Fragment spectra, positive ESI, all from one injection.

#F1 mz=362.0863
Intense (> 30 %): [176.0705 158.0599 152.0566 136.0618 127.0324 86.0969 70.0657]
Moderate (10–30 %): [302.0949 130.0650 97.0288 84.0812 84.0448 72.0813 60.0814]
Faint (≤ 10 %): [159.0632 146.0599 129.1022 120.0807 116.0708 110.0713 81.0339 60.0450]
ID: Likely formula C11H16N5O7P ([M+H]+, ion C11H17N5O7P+). A better scan would help confirm this. (p = 0.85). It comes off at 0.6 min.
Ranked candidates for C11H16N5O7P [M+H]+: 0.28 COP(=O)(O)OCC1OC(n2cnc3c(N)ncnc32)C(O)C1O | 0.05 2'-O-methyladenosine 5'-monophosphate, COC1C(O)C(COP(=O)(O)O)OC1n1cnc2c(N)ncnc21 | 0.67 not listed
Annotated peaks: m/z 60.0450 C2H6NO+ | m/z 60.0814 C3H10N+ | m/z 70.0657 C4H8N+ | m/z 72.0813 C4H10N+ | m/z 81.0339 C5H5O+ | m/z 84.0448 C4H6NO+ | m/z 84.0812 C5H10N+ | m/z 86.0969 C5H12N+ | m/z 97.0288 C5H5O2+ | m/z 110.0713 C5H8N3+ | m/z 116.0708 C5H10NO2+ | m/z 120.0807 C8H10N+ | m/z 129.1022 C6H13N2O+ | m/z 130.0650 C9H8N+

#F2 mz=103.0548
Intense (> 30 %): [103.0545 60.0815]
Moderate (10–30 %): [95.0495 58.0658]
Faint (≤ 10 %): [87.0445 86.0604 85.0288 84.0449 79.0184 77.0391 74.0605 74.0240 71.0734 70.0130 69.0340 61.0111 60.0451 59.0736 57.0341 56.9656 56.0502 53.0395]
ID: Ion formula probably C8H7+. This spectrum alone may not be enough to confirm it. Some main peaks are unassigned, so the spectrum may be mixed. It comes off at 0.6 min.

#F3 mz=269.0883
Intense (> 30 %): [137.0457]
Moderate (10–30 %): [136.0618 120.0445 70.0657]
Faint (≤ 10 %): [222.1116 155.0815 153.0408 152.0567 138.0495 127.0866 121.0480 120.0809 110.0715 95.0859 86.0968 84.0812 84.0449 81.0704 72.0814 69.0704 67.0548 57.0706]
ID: [M+H]+ of C10H12N4O5; best candidate, uncertain: Inosine, O=c1nc[nH]c2c1ncn2C1OC(CO)C(O)C1O. Class: Purine nucleosides. (p = 0.57). It comes off at 0.6 min.
Ranked candidates for C10H12N4O5 [M+H]+: 0.57 Inosine, O=c1nc[nH]c2c1ncn2C1OC(CO)C(O)C1O | 0.16 Allopurinol riboside, OCC1OC(n2ncc3c(O)ncnc32)C(O)C1O | 0.27 not listed
Annotated peaks: m/z 70.0657 C4H8N+ loss of C6H5N3O5 | m/z 84.0812 C5H10N+ loss of C5H3N3O5 | m/z 120.0445 C7H6NO+ loss of C3H7N3O4 | m/z 120.0809 C8H10N+ loss of C2H3N3O5 | m/z 136.0618 C4H10NO4+ loss of C6H3N3O | m/z 137.0457 C5H5N4O+ loss of C5H8O4

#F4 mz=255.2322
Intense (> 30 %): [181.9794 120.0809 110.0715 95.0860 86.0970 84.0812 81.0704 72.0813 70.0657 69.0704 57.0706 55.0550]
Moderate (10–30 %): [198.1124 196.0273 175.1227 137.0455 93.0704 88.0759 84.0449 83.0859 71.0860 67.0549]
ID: Small ions: 95.0860 C7H11+, 83.0859 C6H11+, 81.0704 C6H9+, 71.0860 C5H11+, 69.0704 C5H9+, 67.0549 C5H7+, 57.0706 C4H9+, 55.0550 C4H7+. It comes off at 0.6 min.

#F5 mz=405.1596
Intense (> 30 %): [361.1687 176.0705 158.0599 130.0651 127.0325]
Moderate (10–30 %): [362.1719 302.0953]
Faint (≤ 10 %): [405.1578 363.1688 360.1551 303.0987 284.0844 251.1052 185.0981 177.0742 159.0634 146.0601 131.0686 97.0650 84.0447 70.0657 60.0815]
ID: Ranked ion formulas (unconfirmed): C19H25N4O4S+ 0.62. The first would be C19H24N4O4S as [M+H]+. Assuming C19H25N4O4S+: main product ions: 361.1687 C18H25N4O2S+, 302.0953 C15H16N3O2S+, 176.0705 C10H10NO2+, 158.0599 C10H8NO+, 146.0601 C9H8NO+, 130.0651 C9H8N+, 127.0325 C5H7N2S+, 70.0657 C4H8N+, 60.0815 C3H10N+. It comes off at 0.6 min.

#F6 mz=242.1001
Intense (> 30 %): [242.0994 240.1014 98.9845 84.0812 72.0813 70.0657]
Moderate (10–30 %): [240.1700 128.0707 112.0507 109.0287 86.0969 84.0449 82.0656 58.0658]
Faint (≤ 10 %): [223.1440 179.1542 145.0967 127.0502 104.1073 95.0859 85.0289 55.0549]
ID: Ion formula probably C9H17NNaO5+. (p = 0.71). It comes off at 0.6 min.
Ranked candidates for C9H17NO5 [M+Na]+: 0.12 pantothenic acid, CC(C)(CO)C(O)C(=O)NCCC(=O)O | 0.88 not listed
Annotated peaks: m/z 55.0549 C4H7+ loss of C5H10NNaO5 | m/z 58.0658 C3H8N+ loss of C6H9NaO5 | m/z 70.0657 C4H8N+ loss of C5H9NaO5 | m/z 72.0813 C4H10N+ loss of C5H7NaO5 | m/z 82.0656 C5H8N+ loss of C4H9NaO5 | m/z 84.0449 C4H6NO+ loss of C5H11NaO4 | m/z 84.0812 C5H10N+ loss of C4H7NaO5 | m/z 85.0289 C4H5O2+ loss of C5H12NNaO3 | m/z 86.0969 C5H12N+ loss of C4H5NaO5 | m/z 95.0859 C7H11+ loss of C2H6NNaO5 | m/z 104.1073 C5H14NO+ loss of C4H3NaO4 | m/z 109.0287 C6H5O2+ loss of C3H12NNaO3 | m/z 128.0707 C6H10NO2+ loss of C3H7NaO3 | m/z 242.0994 precursor

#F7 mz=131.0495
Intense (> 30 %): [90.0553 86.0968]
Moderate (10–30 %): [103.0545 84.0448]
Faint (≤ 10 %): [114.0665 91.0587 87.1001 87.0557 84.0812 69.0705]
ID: Neutral losses: CO to 103.0545. Small ions: 103.0545 C8H7+, 69.0705 C5H9+. It comes off at 0.6 min.

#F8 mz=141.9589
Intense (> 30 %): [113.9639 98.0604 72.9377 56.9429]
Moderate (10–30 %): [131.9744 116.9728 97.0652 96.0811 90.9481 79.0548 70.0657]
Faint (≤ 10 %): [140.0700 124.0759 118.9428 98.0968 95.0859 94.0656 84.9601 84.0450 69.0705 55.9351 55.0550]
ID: Likely iron adduct ion: FeC3H4NO2+. (p = 0.97). It comes off at 0.6 min.

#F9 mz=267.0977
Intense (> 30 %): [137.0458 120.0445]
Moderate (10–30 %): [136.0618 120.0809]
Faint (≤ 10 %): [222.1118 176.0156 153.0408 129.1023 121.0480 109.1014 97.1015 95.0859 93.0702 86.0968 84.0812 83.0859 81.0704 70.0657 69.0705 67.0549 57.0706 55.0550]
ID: [M+H]+ of C12H14N2O5, probably Aminobenzoyl-glutamate, Nc1ccc(C(=O)NC(CCC(=O)O)C(=O)O)cc1. (p = 0.72). It comes off at 0.6 min.
Ranked candidates for C12H14N2O5 [M+H]+: 0.72 Aminobenzoyl-glutamate, Nc1ccc(C(=O)NC(CCC(=O)O)C(=O)O)cc1 | 0.28 not listed
Annotated peaks: m/z 55.0550 C4H7+ | m/z 57.0706 C4H9+ | m/z 67.0549 C5H7+ | m/z 69.0705 C5H9+ loss of C7H6N2O5 | m/z 70.0657 C4H8N+ loss of C8H7NO5 | m/z 81.0704 C6H9+ loss of C6H6N2O5 | m/z 83.0859 C6H11+ loss of C6H4N2O5 | m/z 84.0812 C5H10N+ loss of C7H5NO5 | m/z 95.0859 C7H11+ loss of C5H4N2O5 | m/z 120.0445 C7H6NO+ loss of C5H9NO4 | m/z 120.0809 C8H10N+ loss of C4H5NO5 | m/z 137.0458 C4H9O5+ loss of C8H6N2

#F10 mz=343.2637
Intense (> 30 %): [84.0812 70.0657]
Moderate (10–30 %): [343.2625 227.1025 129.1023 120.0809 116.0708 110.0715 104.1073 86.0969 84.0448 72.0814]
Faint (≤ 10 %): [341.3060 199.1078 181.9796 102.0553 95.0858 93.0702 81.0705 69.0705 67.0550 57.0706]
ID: Small ions: 120.0809 C8H10N+, 116.0708 C5H10NO2+, 110.0715 C5H8N3+, 104.1073 C5H14NO+, 102.0553 C4H8NO2+, 95.0858 C7H11+, 93.0702 C7H9+, 86.0969 C5H12N+, 84.0812 C5H10N+, 84.0448 C4H6NO+, 81.0705 C6H9+, 72.0814 C4H10N+, 70.0657 C4H8N+, 69.0705 C5H9+, 67.0550 C5H7+, 57.0706 C4H9+. It comes off at 0.6 min.

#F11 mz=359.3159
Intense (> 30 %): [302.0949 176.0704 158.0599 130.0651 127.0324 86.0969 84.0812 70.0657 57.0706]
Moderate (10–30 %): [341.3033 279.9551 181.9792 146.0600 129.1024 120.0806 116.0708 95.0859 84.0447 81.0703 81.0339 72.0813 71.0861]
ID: Small ions: 130.0651 C9H8N+, 120.0806 C8H10N+, 116.0708 C5H10NO2+, 95.0859 C7H11+, 86.0969 C5H12N+, 84.0812 C5H10N+, 84.0447 C4H6NO+, 81.0703 C6H9+, 81.0339 C5H5O+, 72.0813 C4H10N+, 71.0861 C5H11+, 70.0657 C4H8N+, 57.0706 C4H9+. It comes off at 0.6 min.

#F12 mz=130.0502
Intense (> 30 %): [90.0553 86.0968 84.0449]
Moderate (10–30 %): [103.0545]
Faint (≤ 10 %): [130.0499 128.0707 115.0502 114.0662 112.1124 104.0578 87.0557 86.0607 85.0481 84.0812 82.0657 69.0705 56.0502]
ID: The ion is C5H8NO3+. Some main peaks are unassigned, so the spectrum may be mixed. It comes off at 0.6 min.

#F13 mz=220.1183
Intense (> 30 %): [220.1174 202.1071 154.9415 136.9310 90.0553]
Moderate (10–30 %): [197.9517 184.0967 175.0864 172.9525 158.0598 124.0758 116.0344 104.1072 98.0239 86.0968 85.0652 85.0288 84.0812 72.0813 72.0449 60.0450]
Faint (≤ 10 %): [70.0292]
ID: [M+H]+ of C9H17NO5, probably pantothenic acid, CC(C)(CO)C(O)C(=O)NCCC(=O)O. (p = 0.84). It comes off at 0.6 min.
Ranked candidates for C9H17NO5 [M+H]+: 0.84 pantothenic acid, CC(C)(CO)C(O)C(=O)NCCC(=O)O | 0.16 not listed
Annotated peaks: m/z 60.0450 C2H6NO+ loss of C7H12O4 | m/z 70.0292 C3H4NO+ loss of C6H14O4 | m/z 72.0449 C3H6NO+ loss of C6H12O4 | m/z 72.0813 C4H10N+ loss of C5H8O5 | m/z 84.0812 C5H10N+ loss of C4H8O5 | m/z 85.0288 C4H5O2+ loss of C5H13NO3 | m/z 85.0652 C5H9O+ loss of C4H9NO4 | m/z 86.0968 C5H12N+ loss of C4H6O5 | m/z 90.0553 C3H8NO2+ loss of C6H10O3 | m/z 98.0239 C4H4NO2+ loss of C5H14O3 | m/z 104.1072 C5H14NO+ loss of C4H4O4 | m/z 116.0344 C4H6NO3+ loss of C5H12O2 | m/z 124.0758 C7H10NO+ loss of C2H8O4 | m/z 184.0967 C9H14NO3+ loss of 2 H2O | m/z 202.1071 C9H16NO4+ loss of H2O | m/z 220.1174 precursor

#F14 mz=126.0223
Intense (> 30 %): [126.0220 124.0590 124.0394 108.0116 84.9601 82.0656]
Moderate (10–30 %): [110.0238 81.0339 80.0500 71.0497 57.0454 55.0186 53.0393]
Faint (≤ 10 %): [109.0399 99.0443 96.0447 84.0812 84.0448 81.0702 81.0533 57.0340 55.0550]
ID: The ion is C2H8NO3S+. Some main peaks are unassigned, so the spectrum may be mixed. It comes off at 0.6 min.

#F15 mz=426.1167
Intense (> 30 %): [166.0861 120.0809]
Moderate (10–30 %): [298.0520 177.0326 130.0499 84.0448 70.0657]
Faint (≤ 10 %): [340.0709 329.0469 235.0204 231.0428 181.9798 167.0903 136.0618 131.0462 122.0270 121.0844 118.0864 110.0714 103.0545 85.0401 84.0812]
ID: Small ions: 130.0499 C5H8NO3+, 120.0809 C8H10N+, 118.0864 C5H12NO2+, 110.0714 C5H8N3+, 84.0812 C5H10N+, 84.0448 C4H6NO+, 70.0657 C4H8N+. It comes off at 0.6 min.

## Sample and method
Species: Mus musculus
Acquired on: Q Exactive Plus
Study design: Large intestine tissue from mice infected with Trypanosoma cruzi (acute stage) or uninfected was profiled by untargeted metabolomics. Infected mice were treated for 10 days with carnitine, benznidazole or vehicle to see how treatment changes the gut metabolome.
Time: 10 days of treatment
Health: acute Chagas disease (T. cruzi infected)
Treatment: benznidazole
Intestine segment position: B
Material: large intestine tissue
Study: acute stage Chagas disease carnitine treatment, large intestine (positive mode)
